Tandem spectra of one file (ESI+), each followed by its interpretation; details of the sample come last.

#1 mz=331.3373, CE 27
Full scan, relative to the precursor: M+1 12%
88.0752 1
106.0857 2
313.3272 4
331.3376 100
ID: Tentative composition C20H44NO2+. The selected precursor is its M+1 isotope peak. RT = 157 s

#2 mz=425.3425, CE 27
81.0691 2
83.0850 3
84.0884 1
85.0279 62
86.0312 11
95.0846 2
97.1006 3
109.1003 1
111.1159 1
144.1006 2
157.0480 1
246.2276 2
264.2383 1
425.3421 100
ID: Likely the lipid CAR 18:2 (C25H46NO4, [M]+). The selected precursor is its M+1 isotope peak. RT = 152 s

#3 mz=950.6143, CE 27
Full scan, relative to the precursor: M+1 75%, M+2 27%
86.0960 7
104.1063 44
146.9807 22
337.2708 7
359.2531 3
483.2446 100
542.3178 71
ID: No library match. No confident formula. By mass alone: 104.1063 C5H14NO+, 86.0960 C5H12N+. RT = 153 s

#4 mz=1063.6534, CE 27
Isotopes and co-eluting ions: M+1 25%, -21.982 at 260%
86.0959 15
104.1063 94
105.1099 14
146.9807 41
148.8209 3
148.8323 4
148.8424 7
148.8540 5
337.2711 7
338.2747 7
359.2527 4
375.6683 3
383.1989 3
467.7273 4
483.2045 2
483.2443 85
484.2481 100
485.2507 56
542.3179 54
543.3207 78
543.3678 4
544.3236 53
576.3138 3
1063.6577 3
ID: Tentative composition C52H100N2NaO14P2+. The selected precursor is its M+2 isotope peak. RT = 156 s

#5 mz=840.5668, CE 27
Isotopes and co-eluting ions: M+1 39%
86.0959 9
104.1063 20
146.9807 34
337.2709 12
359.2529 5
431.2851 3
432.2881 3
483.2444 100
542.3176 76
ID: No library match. No confident formula. By mass alone: 104.1063 C5H14NO+, 86.0959 C5H12N+. RT = 154 s

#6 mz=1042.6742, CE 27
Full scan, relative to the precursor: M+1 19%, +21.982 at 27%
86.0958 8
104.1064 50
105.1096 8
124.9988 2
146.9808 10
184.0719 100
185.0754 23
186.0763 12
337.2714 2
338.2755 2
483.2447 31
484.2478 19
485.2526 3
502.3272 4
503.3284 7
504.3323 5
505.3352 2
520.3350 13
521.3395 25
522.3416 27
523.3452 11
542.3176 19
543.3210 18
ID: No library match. No confident formula. By mass alone: 104.1064 C5H14NO+, 86.0958 C5H12N+. RT = 151 s

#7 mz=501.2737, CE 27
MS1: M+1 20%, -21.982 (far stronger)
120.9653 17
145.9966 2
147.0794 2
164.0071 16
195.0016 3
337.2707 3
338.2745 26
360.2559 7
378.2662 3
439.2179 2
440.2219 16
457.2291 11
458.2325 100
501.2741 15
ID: Tentative composition C23H44NNaO7P+. The selected precursor is its M+1 isotope peak. RT = 154 s

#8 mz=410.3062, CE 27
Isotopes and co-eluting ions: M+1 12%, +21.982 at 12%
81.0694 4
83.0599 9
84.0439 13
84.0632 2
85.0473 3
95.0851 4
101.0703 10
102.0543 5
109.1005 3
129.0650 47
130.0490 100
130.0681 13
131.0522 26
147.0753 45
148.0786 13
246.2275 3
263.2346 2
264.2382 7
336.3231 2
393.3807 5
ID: Tentative composition C23H41N2O4+. The selected precursor is its M+1 isotope peak. RT = 158 s

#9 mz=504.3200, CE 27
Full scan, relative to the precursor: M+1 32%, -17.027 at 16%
319.1070 7 C17H20O4P+
375.1692 100 C21H28O4P+
431.2313 62 C25H36O4P+ (C4H11N lost)
487.2937 22 C29H44O4P+ (NH3 lost)
ID: Ion C29H47NO4P+, likely [M+NH4]+ of C29H43O4P; structure open. RT = 156 s.
Chance of each structure for C29H43O4P [M+NH4]+: CC(C)(C)c1cc2c(c(C(C)(C)C)c1)OP(=O)(O)Oc1c(cc(C(C)(C)C)cc1C(C)(C)C)C2, p=0.56; not listed, p=0.44

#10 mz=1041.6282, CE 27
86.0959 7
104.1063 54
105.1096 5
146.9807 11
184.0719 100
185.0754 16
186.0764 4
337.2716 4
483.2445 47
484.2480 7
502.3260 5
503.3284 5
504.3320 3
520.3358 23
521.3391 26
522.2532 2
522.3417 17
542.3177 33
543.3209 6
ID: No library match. No confident formula. By mass alone: 104.1063 C5H14NO+, 86.0959 C5H12N+. The spectrum may be mixed. RT = 156 s

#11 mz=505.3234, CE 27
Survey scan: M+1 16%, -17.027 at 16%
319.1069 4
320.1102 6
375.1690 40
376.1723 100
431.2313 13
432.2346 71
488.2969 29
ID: Tentative composition C29H47NO4P+. The selected precursor is its M+1 isotope peak. RT = 157 s

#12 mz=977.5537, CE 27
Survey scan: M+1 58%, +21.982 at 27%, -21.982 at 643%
104.1062 3
120.9650 5
164.0073 14 C2H8NNaO4P+
288.1037 2
337.2711 13
359.2533 4
409.0699 4
439.2188 21
457.2292 100
483.2462 3
500.2708 83
896.8652 2
941.9327 2
ID: Tentative composition C46H88N2NaO14P2+. Likely class: Glycerophospholipids. RT = 157 s

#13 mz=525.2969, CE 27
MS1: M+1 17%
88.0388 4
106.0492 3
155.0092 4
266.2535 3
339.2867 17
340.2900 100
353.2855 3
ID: Tentative composition C24H47NO9P+. The selected precursor is its M+1 isotope peak. RT = 153 s

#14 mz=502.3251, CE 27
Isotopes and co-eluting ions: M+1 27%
86.0959 19 C5H12N+
120.9649 4
122.9690 2
124.9988 3 C2H6O4P+
133.1004 9 C10H13+
147.0791 1 C10H11O+
149.0946 3 C10H13O+
153.0897 1 C9H13O2+
163.0144 6 C5H8O4P+
164.0068 4
171.1001 3 C9H15O3+
181.0244 1 C5H10O5P+
184.0720 2 C5H15NO4P+
195.0015 10
295.2244 1 C18H31O3+
334.0670 1
337.2708 2 C21H37O3+
339.2770 6
359.2012 1
361.2604 1
407.3289 2
407.3630 1
441.2239 4
443.2521 15 C23H40O6P+ (C3H9N lost)
458.2326 3
459.2346 25
498.2843 1
502.3252 100 C26H49NO6P+ precursor
ID: Tentative composition C26H49NO6P+. RT = 157 s

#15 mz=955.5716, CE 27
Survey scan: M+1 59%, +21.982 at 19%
263.2346 2
306.2767 3
337.2709 100 C21H37O3+
460.2787 7
478.2889 8
ID: Tentative composition C46H89N2O14P2+. Likely class: Glycerophospholipids. RT = 155 s

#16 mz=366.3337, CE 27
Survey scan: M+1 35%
81.0694 10 C6H9+
83.0848 2
95.0849 13 C7H11+
109.1005 7 C8H13+
123.1161 3
137.1314 2
307.2606 100 C20H35O2+ (C3H9N lost)
366.3337 42 C23H44NO2+ precursor
ID: A weak lead: FA 18:2 ester of choline, C23H44NO2, [M]+. RT = 159 s

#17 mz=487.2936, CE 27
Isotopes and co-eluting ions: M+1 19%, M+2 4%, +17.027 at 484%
263.0446 3
319.1068 23 C17H20O4P+
375.1689 100 C21H28O4P+
431.2313 12 C25H36O4P+ (C4H8 lost)
ID: Tentatively CC(C)(C)c1cc2c(c(C(C)(C)C)c1)OP(=O)(O)Oc1c(cc(C(C)(C)C)cc1C(C)(C)C)C2 (C29H43O4P, [M+H]+). Likely class: Organic phosphoric acids and derivatives. RT = 153 s.
Chance of each structure for C29H43O4P [M+H]+: CC(C)(C)c1cc2c(c(C(C)(C)C)c1)OP(=O)(O)Oc1c(cc(C(C)(C)C)cc1C(C)(C)C)C2, p=0.54; CC(C)(C)c1ccc2c(C(C)(C)C)c1Cc1c(C(C)(C)C)ccc(c1C(C)(C)C)OP(=O)(O)O2, p=0.04; COP1(=O)Oc2c(cc(C(C)(C)C)cc2C(C)(C)C)-c2cc(C(C)(C)C)cc(C(C)(C)C)c2O1, p=0.04; CC(C)(C)c1cc2c(c(C(C)(C)C)c1)Cc1c(cc(C(C)(C)C)cc1C(C)(C)C)OP(=O)(O)O2, p=0.04; not listed, p=0.34

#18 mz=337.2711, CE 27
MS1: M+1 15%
79.0535 8 C6H7+
81.0694 71 C6H9+
83.0851 31 C6H11+
85.1006 3
91.0535 9 C7H7+
93.0694 22 C7H9+
95.0850 89 C7H11+
97.0641 5 C6H9O+
97.1006 24 C7H13+
105.0688 10 C8H9+
107.0848 16 C8H11+
109.1005 41 C8H13+
111.0794 5 C7H11O+
111.1161 3
119.0848 16 C9H11+
121.1004 18 C9H13+
123.1162 19 C9H15+
125.0951 5 C8H13O+
133.1002 16 C10H13+
135.1157 14 C10H15+
137.1312 6 C10H17+
147.1158 11 C11H15+
149.1311 9 C11H17+
161.1315 11 C12H17+
163.1466 4 C12H19+
175.1465 9 C13H19+
263.2345 8 C18H31O+ (C3H6O2 lost)
337.2710 100 C21H37O3+ precursor
ID: A weak lead: MG 18:2, C21H38O4, [M+H-H2O]+. RT = 157 s

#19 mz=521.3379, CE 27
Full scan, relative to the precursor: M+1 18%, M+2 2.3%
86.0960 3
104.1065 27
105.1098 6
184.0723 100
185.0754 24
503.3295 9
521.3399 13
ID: A weak lead: LPC 18:2, C26H50NO7P, [M+H]+. The selected precursor is its M+1 isotope peak. RT = 155 s

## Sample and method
Organism or sample type: Helicoverpa armigera
Instrument: Thermo Fusion Tribrid Orbitrap
Medium: artificial diet
Treatment: artificial diet (control)
Material: whole larvae
Time: late response (48 h)
Method: positive mode
This injection: sample source: Late
Title: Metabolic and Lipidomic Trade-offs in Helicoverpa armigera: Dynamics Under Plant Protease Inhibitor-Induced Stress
